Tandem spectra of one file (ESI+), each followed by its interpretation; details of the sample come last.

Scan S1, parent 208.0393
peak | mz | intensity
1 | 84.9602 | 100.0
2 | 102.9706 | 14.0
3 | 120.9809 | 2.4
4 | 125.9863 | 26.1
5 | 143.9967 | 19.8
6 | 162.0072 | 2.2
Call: Reads as calcium adduct ion (CaC7H10N3O2+). Confidence 0.80. tR 27.7 min.

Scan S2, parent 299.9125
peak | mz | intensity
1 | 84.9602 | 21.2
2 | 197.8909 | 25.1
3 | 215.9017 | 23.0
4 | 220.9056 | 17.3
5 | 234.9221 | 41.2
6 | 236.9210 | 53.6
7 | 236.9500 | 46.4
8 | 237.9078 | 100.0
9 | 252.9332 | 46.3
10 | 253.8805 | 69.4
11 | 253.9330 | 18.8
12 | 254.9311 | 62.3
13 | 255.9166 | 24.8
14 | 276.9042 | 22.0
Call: Reads as inorganic or metal-containing ion. Confidence 0.65. tR 27.7 min.

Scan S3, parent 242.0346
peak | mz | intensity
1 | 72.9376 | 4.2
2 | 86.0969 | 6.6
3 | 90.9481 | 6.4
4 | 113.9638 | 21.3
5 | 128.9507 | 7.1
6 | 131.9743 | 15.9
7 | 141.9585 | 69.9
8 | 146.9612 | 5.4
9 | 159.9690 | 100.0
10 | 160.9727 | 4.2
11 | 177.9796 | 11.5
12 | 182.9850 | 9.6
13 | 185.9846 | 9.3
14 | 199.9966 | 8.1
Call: Reads as inorganic or metal-containing ion. Confidence 0.80. tR 27.7 min.

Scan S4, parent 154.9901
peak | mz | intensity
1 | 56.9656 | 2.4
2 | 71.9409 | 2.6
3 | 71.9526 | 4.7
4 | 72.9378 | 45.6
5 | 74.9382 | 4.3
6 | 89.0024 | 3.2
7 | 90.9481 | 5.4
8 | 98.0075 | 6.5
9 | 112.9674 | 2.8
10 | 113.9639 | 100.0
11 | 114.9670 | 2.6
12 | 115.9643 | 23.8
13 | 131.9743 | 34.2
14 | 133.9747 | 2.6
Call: Reads as inorganic or metal-containing ion. Confidence 0.80. tR 27.7 min.

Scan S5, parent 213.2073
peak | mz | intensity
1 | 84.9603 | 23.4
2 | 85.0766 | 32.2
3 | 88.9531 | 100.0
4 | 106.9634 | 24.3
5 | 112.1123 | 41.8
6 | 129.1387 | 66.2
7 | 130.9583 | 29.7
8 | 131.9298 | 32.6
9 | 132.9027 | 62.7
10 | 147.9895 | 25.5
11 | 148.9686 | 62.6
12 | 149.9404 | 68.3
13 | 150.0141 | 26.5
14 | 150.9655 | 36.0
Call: Fragments with one fitting formula: 129.1387 C7H17N2+, 112.1123 C7H14N+, 85.0766 C4H9N2+. tR 27.7 min.

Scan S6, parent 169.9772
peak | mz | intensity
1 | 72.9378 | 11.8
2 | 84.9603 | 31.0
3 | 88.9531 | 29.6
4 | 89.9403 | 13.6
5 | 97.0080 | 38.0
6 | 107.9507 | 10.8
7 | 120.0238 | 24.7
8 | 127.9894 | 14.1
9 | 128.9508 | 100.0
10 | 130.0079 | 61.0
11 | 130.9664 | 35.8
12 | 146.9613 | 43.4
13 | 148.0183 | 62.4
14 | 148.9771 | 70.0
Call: Reads as iron adduct ion (FeC4H6N2O2+). Confidence 0.97. tR 27.7 min.

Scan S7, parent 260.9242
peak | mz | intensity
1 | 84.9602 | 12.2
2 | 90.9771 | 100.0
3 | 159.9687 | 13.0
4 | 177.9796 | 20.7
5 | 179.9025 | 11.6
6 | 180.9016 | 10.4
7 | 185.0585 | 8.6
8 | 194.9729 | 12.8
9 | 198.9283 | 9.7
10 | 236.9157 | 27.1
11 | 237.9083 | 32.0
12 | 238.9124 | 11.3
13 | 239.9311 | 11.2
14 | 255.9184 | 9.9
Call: Reads as inorganic or metal-containing ion. Confidence 0.80. tR 27.8 min.

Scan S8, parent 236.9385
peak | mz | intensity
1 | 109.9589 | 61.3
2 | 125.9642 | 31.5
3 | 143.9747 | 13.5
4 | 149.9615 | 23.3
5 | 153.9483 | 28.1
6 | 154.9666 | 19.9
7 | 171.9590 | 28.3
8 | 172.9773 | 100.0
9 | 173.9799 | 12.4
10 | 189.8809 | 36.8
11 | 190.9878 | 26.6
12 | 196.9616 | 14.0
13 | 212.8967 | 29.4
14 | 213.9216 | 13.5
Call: Reads as inorganic or metal-containing ion. Confidence 0.65. tR 27.8 min.

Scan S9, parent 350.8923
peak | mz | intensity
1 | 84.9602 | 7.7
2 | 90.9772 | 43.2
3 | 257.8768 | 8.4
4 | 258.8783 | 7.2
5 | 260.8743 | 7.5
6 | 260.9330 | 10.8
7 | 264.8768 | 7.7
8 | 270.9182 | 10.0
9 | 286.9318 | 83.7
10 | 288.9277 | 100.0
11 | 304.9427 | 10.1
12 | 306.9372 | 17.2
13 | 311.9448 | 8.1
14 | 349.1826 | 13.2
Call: Reads as inorganic or metal-containing ion. Confidence 0.65. tR 27.8 min.

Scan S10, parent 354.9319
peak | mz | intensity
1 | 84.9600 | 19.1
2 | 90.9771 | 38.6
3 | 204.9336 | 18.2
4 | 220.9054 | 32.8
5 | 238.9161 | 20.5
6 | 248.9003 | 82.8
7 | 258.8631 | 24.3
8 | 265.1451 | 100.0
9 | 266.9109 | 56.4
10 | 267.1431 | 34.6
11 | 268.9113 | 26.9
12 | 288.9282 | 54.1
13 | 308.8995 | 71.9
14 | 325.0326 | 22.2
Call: Reads as inorganic or metal-containing ion. Confidence 0.65. tR 27.8 min.

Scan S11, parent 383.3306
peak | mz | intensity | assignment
1 | 81.0704 | 19.0 | C6H9+
2 | 90.9771 | 4.9 | 
3 | 95.0859 | 4.3 | C7H11+
4 | 107.0493 | 3.4 | C7H7O+
5 | 109.1013 | 2.7 | C8H13+
6 | 135.1168 | 2.0 | C10H15+
7 | 149.1328 | 1.7 | C11H17+
8 | 157.1013 | 3.6 | C12H13+
9 | 163.1484 | 2.4 | C12H19+
10 | 247.2426 | 2.4 | C18H31+
11 | 308.8998 | 2.6 | 
12 | 336.8958 | 2.0 | 
13 | 365.3196 | 2.7 | 
14 | 383.3304 | 100.0 | C27H43O+ precursor
Call: Tentative composition C27H43O+. Likely class: Steroids and steroid derivatives. Confidence 0.83. tR 27.8 min.

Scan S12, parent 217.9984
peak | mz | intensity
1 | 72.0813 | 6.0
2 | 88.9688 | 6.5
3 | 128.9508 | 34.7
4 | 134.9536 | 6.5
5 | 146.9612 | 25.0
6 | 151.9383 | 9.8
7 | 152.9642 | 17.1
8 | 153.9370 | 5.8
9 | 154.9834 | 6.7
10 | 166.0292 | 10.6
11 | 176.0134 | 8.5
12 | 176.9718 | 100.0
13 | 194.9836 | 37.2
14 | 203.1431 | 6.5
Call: Reads as inorganic or metal-containing ion. Confidence 0.80. tR 27.8 min.

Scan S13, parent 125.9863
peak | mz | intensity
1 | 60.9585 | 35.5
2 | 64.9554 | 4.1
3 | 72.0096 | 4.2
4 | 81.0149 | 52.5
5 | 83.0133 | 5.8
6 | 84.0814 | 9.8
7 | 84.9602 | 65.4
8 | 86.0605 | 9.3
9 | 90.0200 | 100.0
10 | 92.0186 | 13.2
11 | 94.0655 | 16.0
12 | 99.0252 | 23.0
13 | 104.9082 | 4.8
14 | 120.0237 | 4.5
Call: No annotation. tR 27.8 min.

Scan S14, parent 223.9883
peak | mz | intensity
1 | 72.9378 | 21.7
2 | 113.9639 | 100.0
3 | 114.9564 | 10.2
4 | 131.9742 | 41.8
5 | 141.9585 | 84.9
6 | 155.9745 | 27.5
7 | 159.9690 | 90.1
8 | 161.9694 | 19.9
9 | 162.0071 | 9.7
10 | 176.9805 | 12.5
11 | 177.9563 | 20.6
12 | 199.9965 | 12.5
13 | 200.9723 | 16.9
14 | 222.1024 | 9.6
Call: Reads as inorganic or metal-containing ion. Confidence 0.80. tR 27.8 min.

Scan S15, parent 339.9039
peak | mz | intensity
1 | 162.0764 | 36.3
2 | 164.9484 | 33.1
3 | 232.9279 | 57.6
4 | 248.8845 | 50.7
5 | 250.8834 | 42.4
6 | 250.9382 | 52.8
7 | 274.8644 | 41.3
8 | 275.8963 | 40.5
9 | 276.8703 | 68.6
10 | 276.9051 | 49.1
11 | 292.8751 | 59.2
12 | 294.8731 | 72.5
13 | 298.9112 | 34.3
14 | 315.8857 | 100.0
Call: Reads as inorganic or metal-containing ion. Confidence 0.65. tR 27.8 min.

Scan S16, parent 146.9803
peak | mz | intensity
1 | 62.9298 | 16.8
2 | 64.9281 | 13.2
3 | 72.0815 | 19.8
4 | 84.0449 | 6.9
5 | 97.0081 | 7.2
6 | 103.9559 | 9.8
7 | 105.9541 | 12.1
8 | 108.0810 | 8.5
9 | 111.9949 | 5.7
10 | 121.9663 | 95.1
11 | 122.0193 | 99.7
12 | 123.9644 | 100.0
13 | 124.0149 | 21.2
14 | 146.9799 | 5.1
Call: Unassigned. tR 27.8 min.

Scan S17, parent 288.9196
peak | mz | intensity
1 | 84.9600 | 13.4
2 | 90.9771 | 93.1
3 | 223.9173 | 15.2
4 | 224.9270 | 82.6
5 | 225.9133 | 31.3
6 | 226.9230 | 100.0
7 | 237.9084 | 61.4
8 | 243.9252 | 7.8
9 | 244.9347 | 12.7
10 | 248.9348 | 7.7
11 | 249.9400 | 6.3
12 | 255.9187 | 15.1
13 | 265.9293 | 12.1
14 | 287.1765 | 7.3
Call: Reads as inorganic or metal-containing ion. Confidence 0.65. tR 27.9 min.

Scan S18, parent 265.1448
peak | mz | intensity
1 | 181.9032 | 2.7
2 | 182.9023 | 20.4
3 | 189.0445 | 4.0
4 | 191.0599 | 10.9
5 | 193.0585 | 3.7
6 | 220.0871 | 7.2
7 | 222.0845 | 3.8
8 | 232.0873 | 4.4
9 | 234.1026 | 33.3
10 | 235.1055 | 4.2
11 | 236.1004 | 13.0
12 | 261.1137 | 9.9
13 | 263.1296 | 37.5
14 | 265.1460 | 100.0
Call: Losses from the precursor: CH5N to 234.1026, C2H7N to 220.0871. tR 27.9 min.

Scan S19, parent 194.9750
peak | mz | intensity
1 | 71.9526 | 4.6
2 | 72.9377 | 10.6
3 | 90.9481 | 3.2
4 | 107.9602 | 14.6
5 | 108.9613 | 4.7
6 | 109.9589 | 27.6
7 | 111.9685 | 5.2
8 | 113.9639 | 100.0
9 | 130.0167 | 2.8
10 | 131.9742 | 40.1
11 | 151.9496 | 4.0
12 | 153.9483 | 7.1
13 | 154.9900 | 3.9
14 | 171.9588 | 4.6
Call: Reads as inorganic or metal-containing ion. Confidence 0.80. tR 27.9 min.

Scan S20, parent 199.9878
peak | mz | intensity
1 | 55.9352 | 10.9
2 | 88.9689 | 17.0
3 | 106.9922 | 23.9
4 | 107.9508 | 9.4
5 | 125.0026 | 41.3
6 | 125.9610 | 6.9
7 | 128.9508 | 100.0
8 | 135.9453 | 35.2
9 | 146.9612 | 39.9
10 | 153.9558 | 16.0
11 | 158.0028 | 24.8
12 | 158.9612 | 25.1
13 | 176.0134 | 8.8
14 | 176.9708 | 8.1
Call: Reads as inorganic or metal-containing ion. Confidence 0.80. tR 27.9 min.

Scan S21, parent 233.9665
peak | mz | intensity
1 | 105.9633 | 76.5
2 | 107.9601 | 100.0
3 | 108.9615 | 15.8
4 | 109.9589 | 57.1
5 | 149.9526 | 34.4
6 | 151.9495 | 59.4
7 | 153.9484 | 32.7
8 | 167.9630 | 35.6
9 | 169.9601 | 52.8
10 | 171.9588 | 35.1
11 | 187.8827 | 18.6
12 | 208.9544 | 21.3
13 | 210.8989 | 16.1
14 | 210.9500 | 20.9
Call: Reads as inorganic or metal-containing ion. Confidence 0.80. tR 27.9 min.

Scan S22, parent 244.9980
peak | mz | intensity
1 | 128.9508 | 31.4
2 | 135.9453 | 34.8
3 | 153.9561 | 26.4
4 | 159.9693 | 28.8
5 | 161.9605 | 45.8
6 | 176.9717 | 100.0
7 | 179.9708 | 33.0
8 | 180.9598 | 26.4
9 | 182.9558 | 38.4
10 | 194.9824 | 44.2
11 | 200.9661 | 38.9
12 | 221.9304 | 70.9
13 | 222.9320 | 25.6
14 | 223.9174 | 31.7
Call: Reads as inorganic or metal-containing ion. Confidence 0.80. tR 27.9 min.

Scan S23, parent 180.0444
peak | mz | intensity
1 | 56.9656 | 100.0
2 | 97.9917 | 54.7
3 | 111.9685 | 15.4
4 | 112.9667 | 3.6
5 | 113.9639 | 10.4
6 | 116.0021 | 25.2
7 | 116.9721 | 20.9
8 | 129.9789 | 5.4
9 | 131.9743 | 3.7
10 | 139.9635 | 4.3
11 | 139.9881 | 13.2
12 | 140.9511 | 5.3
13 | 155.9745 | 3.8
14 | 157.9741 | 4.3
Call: Reads as calcium adduct ion (CaC6H10N3O+). Confidence 0.52. tR 27.9 min.

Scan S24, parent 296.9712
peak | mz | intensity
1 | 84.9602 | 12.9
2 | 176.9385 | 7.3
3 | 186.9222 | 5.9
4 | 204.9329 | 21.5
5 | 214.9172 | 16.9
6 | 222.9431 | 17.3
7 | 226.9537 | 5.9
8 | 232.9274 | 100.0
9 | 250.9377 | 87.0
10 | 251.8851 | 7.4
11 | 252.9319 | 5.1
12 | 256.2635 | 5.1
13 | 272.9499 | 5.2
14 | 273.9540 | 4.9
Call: Reads as inorganic or metal-containing ion. Confidence 0.80. tR 27.9 min.

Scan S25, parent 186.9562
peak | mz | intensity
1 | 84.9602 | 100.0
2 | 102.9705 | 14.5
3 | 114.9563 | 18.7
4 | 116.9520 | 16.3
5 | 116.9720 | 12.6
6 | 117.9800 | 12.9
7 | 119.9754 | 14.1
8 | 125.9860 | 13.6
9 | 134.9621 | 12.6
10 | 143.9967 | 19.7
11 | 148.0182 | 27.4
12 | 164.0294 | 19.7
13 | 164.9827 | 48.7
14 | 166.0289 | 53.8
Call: Reads as inorganic or metal-containing ion. Confidence 0.80. tR 27.9 min.

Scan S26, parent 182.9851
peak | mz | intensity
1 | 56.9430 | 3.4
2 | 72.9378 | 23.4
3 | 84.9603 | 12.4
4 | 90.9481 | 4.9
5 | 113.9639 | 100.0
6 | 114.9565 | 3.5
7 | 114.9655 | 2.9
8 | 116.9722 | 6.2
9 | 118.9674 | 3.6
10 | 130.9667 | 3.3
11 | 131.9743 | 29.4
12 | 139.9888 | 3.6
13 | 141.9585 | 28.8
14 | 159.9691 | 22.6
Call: Reads as inorganic or metal-containing ion. Confidence 0.80. tR 27.9 min.

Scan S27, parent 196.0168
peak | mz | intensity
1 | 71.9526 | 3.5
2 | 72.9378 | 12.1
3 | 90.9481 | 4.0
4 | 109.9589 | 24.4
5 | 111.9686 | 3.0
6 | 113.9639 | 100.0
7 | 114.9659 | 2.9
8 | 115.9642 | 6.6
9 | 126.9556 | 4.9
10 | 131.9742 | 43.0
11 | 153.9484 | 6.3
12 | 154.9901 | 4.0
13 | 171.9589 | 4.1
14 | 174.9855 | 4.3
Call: Reads as inorganic or metal-containing ion. Confidence 0.80. tR 28.0 min.

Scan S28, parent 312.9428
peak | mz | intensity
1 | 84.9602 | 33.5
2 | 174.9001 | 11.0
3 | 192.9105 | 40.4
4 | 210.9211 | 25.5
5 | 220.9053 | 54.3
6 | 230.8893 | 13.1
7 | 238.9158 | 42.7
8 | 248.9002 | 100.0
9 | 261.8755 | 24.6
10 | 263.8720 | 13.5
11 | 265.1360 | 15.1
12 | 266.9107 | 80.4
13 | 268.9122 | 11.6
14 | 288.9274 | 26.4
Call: Reads as inorganic or metal-containing ion. Confidence 0.80. tR 28.0 min.

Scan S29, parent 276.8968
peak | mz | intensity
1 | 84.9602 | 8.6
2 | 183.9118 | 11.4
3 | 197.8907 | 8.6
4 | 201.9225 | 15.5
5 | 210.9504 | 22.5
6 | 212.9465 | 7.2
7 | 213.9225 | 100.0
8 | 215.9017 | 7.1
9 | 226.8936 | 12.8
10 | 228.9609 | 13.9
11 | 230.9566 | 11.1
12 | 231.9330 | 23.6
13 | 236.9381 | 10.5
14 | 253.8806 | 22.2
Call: Reads as inorganic or metal-containing ion. Confidence 0.80. tR 28.0 min.

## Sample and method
Organism or sample type: Streptomyces nojiriensis
Acquired on: Q Exactive HF
Study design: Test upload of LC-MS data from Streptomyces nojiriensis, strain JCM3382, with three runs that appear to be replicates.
Strain: JCM3382
Project: Test upload 20210730 test Data set
